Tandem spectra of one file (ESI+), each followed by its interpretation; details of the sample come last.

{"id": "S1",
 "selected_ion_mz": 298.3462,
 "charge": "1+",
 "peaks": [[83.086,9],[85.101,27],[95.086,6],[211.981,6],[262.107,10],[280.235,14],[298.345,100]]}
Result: Low-mass fragments fit 95.086 C7H11+, 85.101 C6H13+, 83.086 C6H11+. Retention 3.4 min. Collision energy 25.

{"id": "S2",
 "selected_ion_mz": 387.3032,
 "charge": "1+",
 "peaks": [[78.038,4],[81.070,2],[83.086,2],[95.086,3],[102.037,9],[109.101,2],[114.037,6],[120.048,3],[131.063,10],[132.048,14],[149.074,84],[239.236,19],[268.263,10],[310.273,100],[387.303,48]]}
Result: Ion C21H43N2O2S+, likely [M+H]+ of C21H42N2O2S; structure open. A better scan would help confirm this. (p = 0.74). Retention 3.4 min. Collision energy 25.
Candidates for C21H42N2O2S [M+H]+, with the chance of each: CCCCCCCCCCCCCCCC(=O)NCCC(=O)NCCS (in silico): 0.12; something else: 0.88
Peak formulas, by exact mass: 102.037 = C4H8NS+; 114.037 = C5H8NS+; 131.063 = C5H11N2S+; 132.048 = C5H10NOS+; 149.074 = C5H13N2OS+; 239.236 = C16H31O+ (C5H12N2OS lost); 268.263 = C17H34NO+ (C4H9NOS lost); 310.273 = C19H36NO2+ (C2H7NS lost); 387.303 = precursor

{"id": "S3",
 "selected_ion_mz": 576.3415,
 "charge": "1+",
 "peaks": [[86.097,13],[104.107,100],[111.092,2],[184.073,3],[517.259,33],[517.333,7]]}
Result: [M+K]+ of C27H56NO7P; a weak lead is CCCCCCCCCCCCCCCCCC(=O)OCC(O)COP(=O)([O-])OCCC[N+](C)(C)C or something close to it. Likely class: Glycerophospholipids. Another ion of the same compound would help confirm this. (p = 0.51). Retention 3.4 min. Collision energy 25.
Peak formulas, by exact mass: 86.097 = C5H12N+; 104.107 = C5H14NO+

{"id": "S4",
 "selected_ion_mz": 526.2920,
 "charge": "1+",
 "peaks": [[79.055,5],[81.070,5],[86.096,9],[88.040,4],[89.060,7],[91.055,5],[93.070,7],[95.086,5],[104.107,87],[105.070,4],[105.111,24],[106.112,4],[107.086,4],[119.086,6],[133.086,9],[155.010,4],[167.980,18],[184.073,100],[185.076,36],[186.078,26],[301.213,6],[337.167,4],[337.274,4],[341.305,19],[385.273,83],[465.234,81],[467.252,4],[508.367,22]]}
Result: Ion formula probably C27H45NO7P+. The spectrum may be mixed. Retention 3.4 min. Collision energy 25.

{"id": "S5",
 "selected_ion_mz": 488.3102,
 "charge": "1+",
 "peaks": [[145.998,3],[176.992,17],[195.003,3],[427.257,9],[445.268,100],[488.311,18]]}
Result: Likely the lipid LPE O-18:1 (C23H48NO6P, [M+Na]+). (p = 0.72). Retention 3.3 min. Collision energy 25.
Peak formulas, by exact mass: 176.992 = C3H7NaO5P+; 427.257 = C21H41NaO5P+ (C2H7NO lost); 445.268 = C21H43NaO6P+ (C2H5N lost); 488.311 = precursor

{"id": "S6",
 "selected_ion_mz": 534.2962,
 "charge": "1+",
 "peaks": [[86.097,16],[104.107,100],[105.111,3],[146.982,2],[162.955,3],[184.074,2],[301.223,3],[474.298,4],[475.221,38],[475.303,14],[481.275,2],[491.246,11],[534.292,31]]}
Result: Likely the lipid LPC 16:0 (C24H50NO7P, [M+K]+). (p = 0.80). Retention 3.4 min. Collision energy 25.
Peak formulas, by exact mass: 86.097 = C5H12N+; 104.107 = C5H14NO+; 475.221 = C21H41KO7P+ (C3H9N lost); 534.292 = precursor

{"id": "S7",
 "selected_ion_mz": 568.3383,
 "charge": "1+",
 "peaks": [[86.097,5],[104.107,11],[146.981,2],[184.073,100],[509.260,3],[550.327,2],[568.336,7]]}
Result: Likely the lipid LPC 22:6 (C30H50NO7P, [M+H]+). (p = 0.84). Retention 3.4 min. Collision energy 25.
Peak formulas, by exact mass: 86.097 = C5H12N+; 104.107 = C5H14NO+; 184.073 = C5H15NO4P+; 568.336 = precursor

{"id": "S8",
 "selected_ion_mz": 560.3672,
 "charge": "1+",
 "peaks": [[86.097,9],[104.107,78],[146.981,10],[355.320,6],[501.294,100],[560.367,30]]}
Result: Ion C27H56NNaO7P+, likely [M+Na]+ of C27H56NO7P; structure open. (p = 0.97). Retention 3.3 min. Collision energy 25.
Peak formulas, by exact mass: 86.097 = C5H12N+; 104.107 = C5H14NO+; 146.981 = C2H5NaO4P+; 355.320 = C22H43O3+; 501.294 = C24H47NaO7P+ (C3H9N lost); 560.367 = precursor

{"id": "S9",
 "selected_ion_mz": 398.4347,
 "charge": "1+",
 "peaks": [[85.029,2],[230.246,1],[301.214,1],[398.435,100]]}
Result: Ion formula C26H56NO+; adduct and structure open. A better scan would help confirm this. Retention 3.5 min. Collision energy 25.

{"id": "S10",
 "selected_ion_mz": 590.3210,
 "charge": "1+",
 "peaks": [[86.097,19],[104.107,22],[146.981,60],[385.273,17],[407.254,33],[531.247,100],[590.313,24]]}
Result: A weak lead: LPC 22:6, C30H50NO7P, [M+Na]+. (p = 0.62). Retention 3.4 min. Collision energy 25.
Peak formulas, by exact mass: 86.097 = C5H12N+; 104.107 = C5H14NO+; 146.981 = C2H5NaO4P+; 407.254 = C18H41NaO6P+ (C12H9NO lost); 531.247 = C27H41NaO7P+ (C3H9N lost)

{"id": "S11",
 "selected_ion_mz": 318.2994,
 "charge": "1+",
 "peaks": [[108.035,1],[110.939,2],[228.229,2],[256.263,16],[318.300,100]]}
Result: Ion formula C18H40NO3+; adduct and structure open. A better scan would help confirm this. Retention 3.5 min. Collision energy 25.

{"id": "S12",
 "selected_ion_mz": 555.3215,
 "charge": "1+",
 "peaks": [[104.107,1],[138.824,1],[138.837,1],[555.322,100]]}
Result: Ion formula C27H52KN2O5S+; adduct and structure open. Another ion of the same compound would help confirm this. Retention 3.5 min. Collision energy 25.

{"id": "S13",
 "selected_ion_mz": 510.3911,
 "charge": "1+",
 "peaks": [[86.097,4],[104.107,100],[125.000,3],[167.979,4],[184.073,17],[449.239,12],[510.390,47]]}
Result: A weak lead: LPC O-18:0, C26H56NO6P, [M+H]+. (p = 0.68). Retention 3.3 min. Collision energy 25.
Peak formulas, by exact mass: 86.097 = C5H12N+; 104.107 = C5H14NO+; 184.073 = C5H15NO4P+; 510.390 = precursor

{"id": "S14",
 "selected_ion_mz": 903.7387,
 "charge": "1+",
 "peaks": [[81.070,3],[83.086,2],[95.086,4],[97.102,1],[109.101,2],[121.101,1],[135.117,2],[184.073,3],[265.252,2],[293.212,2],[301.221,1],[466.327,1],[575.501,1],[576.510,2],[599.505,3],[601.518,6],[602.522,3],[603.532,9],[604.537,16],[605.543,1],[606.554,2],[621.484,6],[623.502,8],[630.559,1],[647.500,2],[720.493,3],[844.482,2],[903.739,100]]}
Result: Ion formula C57H100NaO6+; adduct and structure open. (p = 0.93). Retention 3.3 min. Collision energy 25.
Peak formulas, by exact mass: 81.070 = C6H9+; 83.086 = C6H11+; 95.086 = C7H11+; 97.102 = C7H13+; 109.101 = C8H13+; 121.101 = C9H13+; 135.117 = C10H15+; 184.073 = C9H12O4+•; 265.252 = C18H33O+; 293.212 = C18H29O3+; 575.501 = C35H68NaO4+; 599.505 = C39H67O4+; 603.532 = C37H72NaO4+; 621.484 = C39H66NaO4+; 647.500 = C41H68NaO4+; 903.739 = precursor

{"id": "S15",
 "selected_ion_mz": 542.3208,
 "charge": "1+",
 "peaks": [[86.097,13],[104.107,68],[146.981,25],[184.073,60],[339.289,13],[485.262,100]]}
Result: Ion formula C28H49NO7P+; adduct and structure open. A better scan would help confirm this. (p = 0.96). Retention 3.5 min. Collision energy 25.
Peak formulas, by exact mass: 86.097 = C5H12N+; 104.107 = C5H14NO+; 184.073 = C5H15NO4P+; 339.289 = C21H39O3+

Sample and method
Source: Mus musculus
MS platform: Thermo Q Exactive Plus Orbitrap
Sample: time: 3 h NAC; treatment: 24 h fasting then N-acetylcysteine; material: liver; method: positive mode, reversed phase C18; genotype: wild type; chromatography: Reversed phase; ACQUITY UPLC CSH C18 (100 x 2.1mm,1.7um)
Title: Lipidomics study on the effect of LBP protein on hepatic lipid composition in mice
